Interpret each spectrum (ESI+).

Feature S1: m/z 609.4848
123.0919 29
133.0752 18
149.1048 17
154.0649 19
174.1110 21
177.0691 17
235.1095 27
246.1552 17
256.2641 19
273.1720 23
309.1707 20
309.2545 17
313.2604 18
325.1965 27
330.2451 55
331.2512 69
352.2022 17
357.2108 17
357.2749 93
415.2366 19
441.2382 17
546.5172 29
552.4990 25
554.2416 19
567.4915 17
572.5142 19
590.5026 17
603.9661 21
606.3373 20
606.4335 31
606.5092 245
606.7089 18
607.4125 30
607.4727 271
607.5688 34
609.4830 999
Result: Low-mass fragments fit 133.0752 C8H9N2+, 123.0919 C7H11N2+. Formula: undetermined. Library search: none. tR 577 s.

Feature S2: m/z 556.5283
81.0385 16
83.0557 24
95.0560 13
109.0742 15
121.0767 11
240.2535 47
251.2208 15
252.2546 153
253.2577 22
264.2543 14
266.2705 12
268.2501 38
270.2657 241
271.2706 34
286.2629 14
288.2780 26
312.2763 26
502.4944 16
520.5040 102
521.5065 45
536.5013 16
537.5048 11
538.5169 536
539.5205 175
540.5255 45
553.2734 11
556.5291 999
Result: Precursor loses H2O to 538.5169, 2 H2O to 520.5040. Formula: undetermined. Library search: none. tR 548 s.

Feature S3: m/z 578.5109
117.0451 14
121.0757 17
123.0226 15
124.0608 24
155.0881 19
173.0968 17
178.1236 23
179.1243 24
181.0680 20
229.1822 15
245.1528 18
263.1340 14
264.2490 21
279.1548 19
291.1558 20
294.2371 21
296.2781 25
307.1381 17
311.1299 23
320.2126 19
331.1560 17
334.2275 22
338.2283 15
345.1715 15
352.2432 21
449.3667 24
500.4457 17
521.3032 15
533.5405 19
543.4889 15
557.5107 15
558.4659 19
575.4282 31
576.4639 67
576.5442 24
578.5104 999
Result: Low-mass fragments fit 121.0757 C7H9N2+, 117.0451 C7H5N2+. Formula: undetermined. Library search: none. tR 549 s.

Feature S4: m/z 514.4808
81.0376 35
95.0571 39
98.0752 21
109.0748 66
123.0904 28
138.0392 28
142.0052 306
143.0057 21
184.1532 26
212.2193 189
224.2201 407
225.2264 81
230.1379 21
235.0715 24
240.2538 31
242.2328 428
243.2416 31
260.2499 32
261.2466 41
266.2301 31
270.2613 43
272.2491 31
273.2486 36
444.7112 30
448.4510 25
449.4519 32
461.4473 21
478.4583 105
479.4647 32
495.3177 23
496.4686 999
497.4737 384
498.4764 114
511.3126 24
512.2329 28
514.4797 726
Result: Precursor loses H2O to 496.4686, 2 H2O to 478.4583. Formula: undetermined. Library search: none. tR 523 s.

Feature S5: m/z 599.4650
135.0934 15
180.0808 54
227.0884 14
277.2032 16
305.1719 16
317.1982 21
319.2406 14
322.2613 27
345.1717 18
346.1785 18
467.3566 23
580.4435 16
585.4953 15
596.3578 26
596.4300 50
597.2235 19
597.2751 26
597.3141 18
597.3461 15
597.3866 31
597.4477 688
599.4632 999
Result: Ranked ion formulas (unconfirmed): C33H63N2O7+ 0.16. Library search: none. tR 505 s.

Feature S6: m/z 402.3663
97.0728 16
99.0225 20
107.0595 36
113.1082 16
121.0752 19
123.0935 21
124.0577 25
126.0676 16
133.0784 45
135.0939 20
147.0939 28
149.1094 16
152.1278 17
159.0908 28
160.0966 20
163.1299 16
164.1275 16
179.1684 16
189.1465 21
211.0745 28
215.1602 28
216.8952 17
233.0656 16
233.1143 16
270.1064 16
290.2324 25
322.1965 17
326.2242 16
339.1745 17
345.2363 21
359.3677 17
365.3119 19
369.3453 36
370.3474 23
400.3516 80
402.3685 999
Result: Low-mass fragments fit 164.1275 C7H18NO3+, 121.0752 C7H9N2+, 107.0595 C6H7N2+. Formula: undetermined. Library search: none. tR 551 s.

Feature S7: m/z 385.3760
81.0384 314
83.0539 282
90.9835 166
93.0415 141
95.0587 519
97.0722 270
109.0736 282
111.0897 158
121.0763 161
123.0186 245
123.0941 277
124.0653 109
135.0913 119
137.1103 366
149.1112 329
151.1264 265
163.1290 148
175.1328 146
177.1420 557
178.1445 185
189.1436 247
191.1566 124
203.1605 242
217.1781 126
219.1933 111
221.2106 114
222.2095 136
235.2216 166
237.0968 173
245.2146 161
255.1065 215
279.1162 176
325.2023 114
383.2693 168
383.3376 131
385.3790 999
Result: Low-mass fragments fit 135.0913 C8H11N2+, 123.0186 C5H3N2O2+, 121.0763 C7H9N2+. Formula: undetermined. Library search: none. tR 596 s.

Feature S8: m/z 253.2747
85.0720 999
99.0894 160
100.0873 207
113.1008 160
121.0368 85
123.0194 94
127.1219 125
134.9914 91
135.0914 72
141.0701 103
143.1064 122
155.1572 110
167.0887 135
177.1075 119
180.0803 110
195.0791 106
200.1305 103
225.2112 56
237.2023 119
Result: Formula: undetermined. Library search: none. tR 505 s.

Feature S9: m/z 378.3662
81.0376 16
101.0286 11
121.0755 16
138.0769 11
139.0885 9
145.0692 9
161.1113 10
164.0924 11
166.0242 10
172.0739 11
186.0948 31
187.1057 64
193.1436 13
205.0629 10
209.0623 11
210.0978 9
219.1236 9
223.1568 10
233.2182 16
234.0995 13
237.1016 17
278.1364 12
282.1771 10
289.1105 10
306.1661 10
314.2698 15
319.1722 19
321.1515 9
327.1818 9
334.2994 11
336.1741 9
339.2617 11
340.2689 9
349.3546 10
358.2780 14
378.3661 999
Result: Low-mass fragments fit 166.0242 C6H4N3O3+, 121.0755 C7H9N2+. Formula: undetermined. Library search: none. tR 549 s.

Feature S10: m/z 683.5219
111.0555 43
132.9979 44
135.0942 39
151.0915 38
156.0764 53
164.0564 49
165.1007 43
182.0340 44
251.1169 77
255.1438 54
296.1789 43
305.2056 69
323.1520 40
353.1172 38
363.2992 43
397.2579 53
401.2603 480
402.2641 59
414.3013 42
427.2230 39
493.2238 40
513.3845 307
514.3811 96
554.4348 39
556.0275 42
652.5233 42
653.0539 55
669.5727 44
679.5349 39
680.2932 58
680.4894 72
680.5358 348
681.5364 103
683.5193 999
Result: Low-mass fragments fit 156.0764 C6H10N3O2+, 111.0555 C5H7N2O+. Formula: undetermined. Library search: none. tR 595 s.

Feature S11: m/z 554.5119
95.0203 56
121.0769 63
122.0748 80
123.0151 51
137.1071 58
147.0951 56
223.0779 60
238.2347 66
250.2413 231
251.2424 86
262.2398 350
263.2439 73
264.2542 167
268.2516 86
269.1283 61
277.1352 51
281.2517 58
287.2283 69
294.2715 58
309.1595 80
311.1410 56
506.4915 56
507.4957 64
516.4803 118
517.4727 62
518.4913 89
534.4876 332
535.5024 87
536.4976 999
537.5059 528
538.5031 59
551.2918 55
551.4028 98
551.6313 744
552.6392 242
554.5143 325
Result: Precursor loses H2O to 536.4976. Low-mass fragments fit 137.1071 C8H13N2+. Formula: undetermined. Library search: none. tR 541 s.

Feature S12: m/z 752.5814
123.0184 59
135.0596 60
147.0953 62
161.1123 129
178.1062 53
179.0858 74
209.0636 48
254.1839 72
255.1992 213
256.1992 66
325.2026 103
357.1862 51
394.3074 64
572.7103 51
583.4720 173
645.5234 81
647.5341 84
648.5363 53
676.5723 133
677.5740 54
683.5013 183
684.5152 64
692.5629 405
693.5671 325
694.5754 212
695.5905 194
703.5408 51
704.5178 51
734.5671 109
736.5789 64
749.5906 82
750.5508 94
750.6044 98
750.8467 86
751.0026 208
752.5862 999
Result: Precursor loses H2O to 734.5671, C5H8 to 684.5152. Low-mass fragments fit 123.0184 C5H3N2O2+. Formula: undetermined. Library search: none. tR 629 s.

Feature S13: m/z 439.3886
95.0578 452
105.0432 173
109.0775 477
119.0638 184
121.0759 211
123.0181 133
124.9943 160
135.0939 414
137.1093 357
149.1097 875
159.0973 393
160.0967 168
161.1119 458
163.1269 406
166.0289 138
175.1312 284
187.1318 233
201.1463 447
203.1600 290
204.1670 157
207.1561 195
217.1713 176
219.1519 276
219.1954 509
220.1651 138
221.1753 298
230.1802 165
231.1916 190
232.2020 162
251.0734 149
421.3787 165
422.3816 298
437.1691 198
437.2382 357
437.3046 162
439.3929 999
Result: Low-mass fragments fit 123.0181 C5H3N2O2+, 121.0759 C7H9N2+. Formula: undetermined. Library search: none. tR 521 s.

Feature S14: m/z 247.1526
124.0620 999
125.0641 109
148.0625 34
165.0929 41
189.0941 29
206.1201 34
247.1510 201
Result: Formula: undetermined. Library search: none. tR 588 s.

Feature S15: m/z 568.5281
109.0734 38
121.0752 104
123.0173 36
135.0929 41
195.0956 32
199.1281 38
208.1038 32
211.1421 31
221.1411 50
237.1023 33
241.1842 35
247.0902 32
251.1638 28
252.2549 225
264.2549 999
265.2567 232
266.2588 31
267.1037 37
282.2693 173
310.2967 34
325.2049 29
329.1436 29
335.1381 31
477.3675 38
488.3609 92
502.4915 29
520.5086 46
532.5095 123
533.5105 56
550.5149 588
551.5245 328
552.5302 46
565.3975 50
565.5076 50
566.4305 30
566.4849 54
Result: Precursor loses H2O to 550.5149. Low-mass fragments fit 121.0752 C7H9N2+. Formula: undetermined. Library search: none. tR 559 s.

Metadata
Organism or sample type: Homo sapiens
Acquired on: maXis
Sample metadata: material: feces on swab; treatment: storage in 95% ethanol
Project: 20200205 FecalKit LCMS Evaluation
